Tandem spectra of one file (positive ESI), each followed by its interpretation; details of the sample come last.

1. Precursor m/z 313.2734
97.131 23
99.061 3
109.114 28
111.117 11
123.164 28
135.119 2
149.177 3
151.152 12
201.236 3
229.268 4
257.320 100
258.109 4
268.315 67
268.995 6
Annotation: Composition C19H37O3+; not identified further. This scan alone may not settle the call. Some main peaks are unassigned, so the spectrum may be mixed. Eluted at 1550 s.

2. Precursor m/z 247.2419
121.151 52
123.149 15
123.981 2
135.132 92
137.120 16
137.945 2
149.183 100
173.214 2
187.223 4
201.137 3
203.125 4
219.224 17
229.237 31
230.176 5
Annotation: Composition C18H31+; not identified further. This scan alone may not settle the call. Some main peaks are unassigned, so the spectrum may be mixed. Eluted at 1557 s.

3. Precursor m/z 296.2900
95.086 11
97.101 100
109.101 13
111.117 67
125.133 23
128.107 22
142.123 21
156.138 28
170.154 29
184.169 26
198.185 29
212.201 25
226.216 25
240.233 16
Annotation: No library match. Formula: undetermined. By mass alone: 95.086 C7H11+. Eluted at 1577 s.

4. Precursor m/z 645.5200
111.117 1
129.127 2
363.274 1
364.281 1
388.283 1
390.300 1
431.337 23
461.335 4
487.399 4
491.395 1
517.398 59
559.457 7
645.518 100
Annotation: Likely inorganic or metal-containing ion. This scan alone may not settle the call. Confidence 0.78. Eluted at 1495 s.

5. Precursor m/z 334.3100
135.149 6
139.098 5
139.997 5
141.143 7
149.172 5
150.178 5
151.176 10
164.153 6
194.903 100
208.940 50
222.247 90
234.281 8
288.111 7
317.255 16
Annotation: Composition C22H40NO+; not identified further. This scan alone may not settle the call. Some main peaks are unassigned, so the spectrum may be mixed. Eluted at 1560 s.

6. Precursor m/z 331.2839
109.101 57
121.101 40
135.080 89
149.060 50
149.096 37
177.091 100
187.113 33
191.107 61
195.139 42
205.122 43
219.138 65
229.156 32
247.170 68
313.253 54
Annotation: C19H39O4+; most likely C19H38O4 as [M+H]+. No structure assigned. Eluted at 1550 s.

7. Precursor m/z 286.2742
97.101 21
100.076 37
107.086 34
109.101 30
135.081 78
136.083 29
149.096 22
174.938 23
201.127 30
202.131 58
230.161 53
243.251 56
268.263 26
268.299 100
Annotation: Composition C17H36NO2+; not identified further. This scan alone may not settle the call. Eluted at 1581 s.

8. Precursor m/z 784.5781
133.086 1
171.138 100 C10H19O2+
184.074 12 C9H12O4+•
207.998 3
215.164 1
227.201 99 C14H27O2+
Annotation: [M+NH4]+ of C40H78O13; probably CCCCCCCCCCCC(=O)OCCOCCOCCOCCOCCOCCOCCOCCOCCOCCOC(=O)CCCCCCC or a near isomer. Confidence 0.72. Eluted at 1582 s.
Possible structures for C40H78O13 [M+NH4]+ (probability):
- CCCCCCCCCCCC(=O)OCCOCCOCCOCCOCCOCCOCCOCCOCCOCCOC(=O)CCCCCCC: 0.72
- CCCCCCCCCCCC(=O)OCCOCCOCCOCCOCCOCCOCCOCCOCCOCCOC(=O)C(CC)CCCC: 0.05
- none of these: 0.23

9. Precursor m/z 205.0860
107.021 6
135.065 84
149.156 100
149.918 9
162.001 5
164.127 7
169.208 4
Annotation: Composition C12H13O3+; not identified further. This scan alone may not settle the call. Some main peaks are unassigned, so the spectrum may be mixed. Eluted at 1496 s.

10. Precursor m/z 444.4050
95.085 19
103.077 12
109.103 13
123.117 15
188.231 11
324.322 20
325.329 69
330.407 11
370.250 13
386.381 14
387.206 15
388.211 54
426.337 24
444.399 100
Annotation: Best ion formula, uncertain: C26H54NO4+. This scan alone may not settle the call. Eluted at 1497 s.

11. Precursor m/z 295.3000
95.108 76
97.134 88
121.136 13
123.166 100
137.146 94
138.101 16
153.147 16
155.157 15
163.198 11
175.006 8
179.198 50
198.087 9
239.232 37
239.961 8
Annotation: Best ion formula, uncertain: C20H39O+. This scan alone may not settle the call. Some main peaks are unassigned, so the spectrum may be mixed. Eluted at 1513 s.

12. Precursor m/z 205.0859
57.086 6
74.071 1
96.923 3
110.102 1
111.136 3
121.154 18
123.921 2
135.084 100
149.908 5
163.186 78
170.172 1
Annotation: Composition C12H13O3+; not identified further. This scan alone may not settle the call. Some main peaks are unassigned, so the spectrum may be mixed. Eluted at 1565 s.

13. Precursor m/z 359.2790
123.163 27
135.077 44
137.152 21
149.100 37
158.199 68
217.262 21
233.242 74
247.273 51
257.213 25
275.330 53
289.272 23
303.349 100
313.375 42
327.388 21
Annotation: Best ion formula, uncertain: C20H39O5+. This ion alone may not settle the call. Some main peaks are unassigned, so the spectrum may be mixed. Eluted at 1511 s.

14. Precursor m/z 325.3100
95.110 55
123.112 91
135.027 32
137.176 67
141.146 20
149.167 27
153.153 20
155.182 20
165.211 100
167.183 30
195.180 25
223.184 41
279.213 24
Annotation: Composition C21H41O2+; not identified further. This scan alone may not settle the call. Some main peaks are unassigned, so the spectrum may be mixed. Eluted at 1587 s.

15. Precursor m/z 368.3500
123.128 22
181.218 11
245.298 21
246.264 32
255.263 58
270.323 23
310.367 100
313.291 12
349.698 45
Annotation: Best ion formula, uncertain: C23H46NO2+. This scan alone may not settle the call. Some main peaks are unassigned, so the spectrum may be mixed. Eluted at 1512 s.

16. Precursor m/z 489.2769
359.238 7
415.315 12
417.367 1
433.289 100 C25H41N2O2S+
434.001 6
470.656 2
471.438 25
Annotation: [M+H-H2O]+ of C27H42N2O5S; best candidate, uncertain: Ixabepilone, CC(=Cc1csc(C)n1)C1CC2OC2(C)CCCC(C)C(O)C(C)C(=O)C(C)(C)C(O)CC(=O)N1. Confidence 0.61. Eluted at 1538 s.

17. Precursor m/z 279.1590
95.086 4 C7H11+
97.101 6 C7H13+
109.101 6 C8H13+
111.081 7 C7H11O+
121.102 3
123.117 5 C9H15+
125.096 3
135.117 3
137.133 3
139.112 3
149.023 100 C8H5O3+
153.127 4
177.164 3
261.258 8
Annotation: C16H23O4+; most likely C16H22O4 as [M+H]+. No structure assigned. Confidence 1.00. Eluted at 1593 s.
Possible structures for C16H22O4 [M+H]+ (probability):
- Diisobutyl phthalate, CC(C)COC(=O)c1ccccc1C(=O)OCC(C)C: 0.17
- Dibutyl phthalate, CCCCOC(=O)c1ccccc1C(=O)OCCCC: 0.10
- MEHP, CCCCC(CC)COC(=O)c1ccccc1C(=O)O: 0.05
- Octyl hydrogen phthalate, CCCCCCCCOC(=O)c1ccccc1C(=O)O: 0.04
- none of these: 0.64

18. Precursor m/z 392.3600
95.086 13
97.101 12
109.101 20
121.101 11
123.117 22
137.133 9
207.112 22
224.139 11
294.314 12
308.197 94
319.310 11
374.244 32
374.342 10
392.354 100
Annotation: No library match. Formula: undetermined. By mass alone: 137.133 C10H17+, 123.117 C9H15+, 121.101 C9H13+, 109.101 C8H13+, 97.101 C7H13+, 95.086 C7H11+. Eluted at 1591 s.

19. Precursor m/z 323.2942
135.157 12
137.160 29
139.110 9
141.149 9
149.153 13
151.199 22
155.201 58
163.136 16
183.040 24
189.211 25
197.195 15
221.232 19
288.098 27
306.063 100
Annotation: Best ion formula, uncertain: C21H39O2+. This scan alone may not settle the call. Some main peaks are unassigned, so the spectrum may be mixed. Eluted at 1531 s.

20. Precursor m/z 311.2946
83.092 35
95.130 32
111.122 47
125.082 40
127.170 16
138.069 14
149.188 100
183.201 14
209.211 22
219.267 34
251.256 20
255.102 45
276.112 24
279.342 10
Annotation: Best ion formula, uncertain: C20H39O2+. This scan alone may not settle the call. Some main peaks are unassigned, so the spectrum may be mixed. Eluted at 1584 s.

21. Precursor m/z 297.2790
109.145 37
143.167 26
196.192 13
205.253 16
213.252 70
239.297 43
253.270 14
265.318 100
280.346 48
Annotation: Composition C19H37O2+; not identified further. This scan alone may not settle the call. Some main peaks are unassigned, so the spectrum may be mixed. Eluted at 1507 s.

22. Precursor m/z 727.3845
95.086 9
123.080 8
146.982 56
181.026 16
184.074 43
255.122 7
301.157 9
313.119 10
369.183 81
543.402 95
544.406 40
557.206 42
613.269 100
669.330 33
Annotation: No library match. Formula: undetermined. By mass alone: 95.086 C7H11+. Eluted at 1556 s.

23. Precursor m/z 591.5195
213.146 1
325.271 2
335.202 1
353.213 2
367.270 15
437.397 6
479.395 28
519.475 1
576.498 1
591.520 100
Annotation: Likely inorganic or metal-containing ion. This scan alone may not settle the call. Confidence 0.78. Eluted at 1550 s.

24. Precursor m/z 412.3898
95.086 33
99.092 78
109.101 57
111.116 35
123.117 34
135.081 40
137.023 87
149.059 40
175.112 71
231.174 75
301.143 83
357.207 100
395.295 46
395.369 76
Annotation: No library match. Formula: undetermined. By mass alone: 123.117 C9H15+, 111.116 C8H15+, 109.101 C8H13+, 99.092 C5H11N2+, 95.086 C7H11+. Eluted at 1506 s.

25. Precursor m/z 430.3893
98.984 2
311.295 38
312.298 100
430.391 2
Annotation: Best ion formula, uncertain: C25H52NO4+. This scan alone may not settle the call. Some main peaks are unassigned, so the spectrum may be mixed. Eluted at 1580 s.

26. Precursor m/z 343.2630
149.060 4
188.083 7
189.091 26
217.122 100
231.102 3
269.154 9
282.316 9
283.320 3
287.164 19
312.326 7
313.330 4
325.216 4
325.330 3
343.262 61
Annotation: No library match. Candidate ion formulas, none certain: C23H35O2+ (score 0.40, explains 53%). Eluted at 1533 s.

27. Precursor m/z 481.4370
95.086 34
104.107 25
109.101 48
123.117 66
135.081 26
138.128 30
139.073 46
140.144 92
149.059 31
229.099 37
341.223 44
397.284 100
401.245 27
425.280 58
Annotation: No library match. Formula: undetermined. By mass alone: 140.144 C9H18N+, 138.128 C9H16N+, 135.081 C9H11O+, 123.117 C9H15+, 109.101 C8H13+, 104.107 C5H14NO+, 95.086 C7H11+. Eluted at 1564 s.

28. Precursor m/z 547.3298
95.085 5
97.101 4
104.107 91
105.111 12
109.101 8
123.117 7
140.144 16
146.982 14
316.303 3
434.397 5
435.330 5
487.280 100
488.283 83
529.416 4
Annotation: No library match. Formula: undetermined. By mass alone: 140.144 C9H18N+, 123.117 C9H15+, 109.101 C8H13+, 104.107 C5H14NO+. Eluted at 1538 s.

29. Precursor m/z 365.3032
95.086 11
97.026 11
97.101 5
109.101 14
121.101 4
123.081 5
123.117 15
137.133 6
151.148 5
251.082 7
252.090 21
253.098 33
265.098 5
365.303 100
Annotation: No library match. Formula: undetermined. By mass alone: 151.148 C11H19+, 137.133 C10H17+, 123.117 C9H15+, 121.101 C9H13+, 109.101 C8H13+, 97.101 C7H13+, 95.086 C7H11+. Eluted at 1543 s.

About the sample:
Source: Homo sapiens
Instrument: LTQ Orbitrap Velos
Preparation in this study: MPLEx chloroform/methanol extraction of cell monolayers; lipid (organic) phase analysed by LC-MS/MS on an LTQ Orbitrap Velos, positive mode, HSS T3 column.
This injection: treatment: mock infection; time: 24 h; material: primary human airway epithelial cells; method: lipidomics LC-MS/MS positive mode, HSS T3 column, LTQ Orbitrap Velos
Project: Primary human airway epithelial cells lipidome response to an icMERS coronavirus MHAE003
